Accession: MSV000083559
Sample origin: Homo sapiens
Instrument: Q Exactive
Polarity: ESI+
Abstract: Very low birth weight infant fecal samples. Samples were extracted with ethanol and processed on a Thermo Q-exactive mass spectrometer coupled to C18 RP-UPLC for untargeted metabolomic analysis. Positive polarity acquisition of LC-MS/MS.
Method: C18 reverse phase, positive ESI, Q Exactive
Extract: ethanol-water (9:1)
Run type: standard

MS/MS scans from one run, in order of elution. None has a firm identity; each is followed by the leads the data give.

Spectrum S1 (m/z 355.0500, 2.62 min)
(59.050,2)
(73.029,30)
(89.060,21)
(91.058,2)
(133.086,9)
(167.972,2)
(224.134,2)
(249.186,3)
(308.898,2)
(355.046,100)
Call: Candidate ion formulas, none certain: C15H15O8S+ 0.28. By mass alone: 89.060 C4H9O2+, 73.029 C3H5O2+, 59.050 C3H7O+.

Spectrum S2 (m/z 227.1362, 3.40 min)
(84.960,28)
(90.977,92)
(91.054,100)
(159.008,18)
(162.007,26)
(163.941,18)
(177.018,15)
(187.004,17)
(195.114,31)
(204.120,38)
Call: Not annotated.

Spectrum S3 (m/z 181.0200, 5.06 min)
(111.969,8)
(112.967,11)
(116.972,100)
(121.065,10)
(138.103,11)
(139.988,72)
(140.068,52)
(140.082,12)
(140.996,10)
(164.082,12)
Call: Unknown.

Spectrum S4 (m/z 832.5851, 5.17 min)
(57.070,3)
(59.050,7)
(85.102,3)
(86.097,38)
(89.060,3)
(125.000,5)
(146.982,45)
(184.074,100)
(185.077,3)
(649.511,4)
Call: Ion formula probably C46H84NNaO8P+. Likely class: Glycerophospholipids. Confidence 0.81.
Peak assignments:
- 59.050: C3H7O+
- 86.097: C5H12N+
- 146.982: C2H5NaO4P+

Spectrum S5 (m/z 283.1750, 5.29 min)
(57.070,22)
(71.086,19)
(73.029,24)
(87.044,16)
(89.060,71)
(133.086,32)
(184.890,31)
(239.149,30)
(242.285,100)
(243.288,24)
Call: The ion is C12H27O7+. Likely class: Organooxygen compounds. Confidence 1.00.
Peak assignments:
- 57.070: C4H9+
- 71.086: C5H11+
- 73.029: C3H5O2+
- 87.044: C4H7O2+ loss of C8H20O5
- 89.060: C4H9O2+ loss of C8H18O5
- 133.086: C6H13O3+ loss of C6H14O4
- 239.149: C10H23O6+ loss of C2H4O

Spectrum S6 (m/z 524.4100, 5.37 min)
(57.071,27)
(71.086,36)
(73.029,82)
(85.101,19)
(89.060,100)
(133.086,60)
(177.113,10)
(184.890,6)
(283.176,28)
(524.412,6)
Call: By mass alone: 89.060 C4H9O2+, 85.101 C6H13+, 73.029 C3H5O2+, 71.086 C5H11+, 57.071 C4H9+.

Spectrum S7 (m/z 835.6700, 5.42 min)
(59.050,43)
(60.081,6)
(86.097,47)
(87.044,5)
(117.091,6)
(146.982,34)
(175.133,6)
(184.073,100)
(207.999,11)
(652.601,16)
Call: The ion is C47H93N2NaO6P+. Likely class: Sphingolipids. This scan alone may not settle the call. Confidence 0.90.
Peak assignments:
- 59.050: C3H7O+
- 60.081: C3H10N+
- 86.097: C5H12N+
- 87.044: C4H7O2+
- 117.091: C6H13O2+
- 146.982: C2H5NaO4P+
- 175.133: C9H19O3+
- 207.999: C3H8NNaO6P+

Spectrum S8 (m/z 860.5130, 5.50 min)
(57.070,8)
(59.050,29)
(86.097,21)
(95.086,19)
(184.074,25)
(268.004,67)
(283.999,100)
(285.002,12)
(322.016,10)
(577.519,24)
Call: By mass alone: 95.086 C7H11+, 86.097 C5H12N+, 59.050 C3H7O+, 57.070 C4H9+.

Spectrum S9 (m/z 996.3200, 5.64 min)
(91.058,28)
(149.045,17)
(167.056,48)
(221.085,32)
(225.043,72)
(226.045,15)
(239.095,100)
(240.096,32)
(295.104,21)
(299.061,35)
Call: Reads as siloxane background ion. Confidence 0.95.

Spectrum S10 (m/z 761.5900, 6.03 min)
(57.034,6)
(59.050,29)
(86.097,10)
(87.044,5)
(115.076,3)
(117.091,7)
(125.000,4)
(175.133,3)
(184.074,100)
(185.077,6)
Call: Probably PC 34:1, C42H82NO8P, as [M+H]+. The selected precursor is its M+1 isotope peak. Confidence 0.85.

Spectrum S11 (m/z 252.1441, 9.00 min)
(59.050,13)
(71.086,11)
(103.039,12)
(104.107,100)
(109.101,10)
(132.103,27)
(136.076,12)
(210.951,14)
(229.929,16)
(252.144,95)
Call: Ion formula probably C10H22NO6+. This scan alone may not settle the call. Confidence 0.72.
Ranked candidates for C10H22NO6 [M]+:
- 0.12 C[N+](C)(C)CCOC(=O)C(O)C(O)C(O)CO (in silico)
- 0.88 none of these
Peak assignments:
- 59.050: C3H7O+ loss of C7H15NO5
- 71.086: C5H11+ loss of C5H11NO6
- 103.039: C4H7O3+ loss of C6H15NO3
- 104.107: C5H14NO+ loss of C5H8O5
- 109.101: C8H13+ loss of C2H9NO6
- 132.103: C6H14NO2+ loss of C4H8O4
- 136.076: C8H10NO+ loss of C2H12O5
- 252.144: C10H22NO6+ precursor
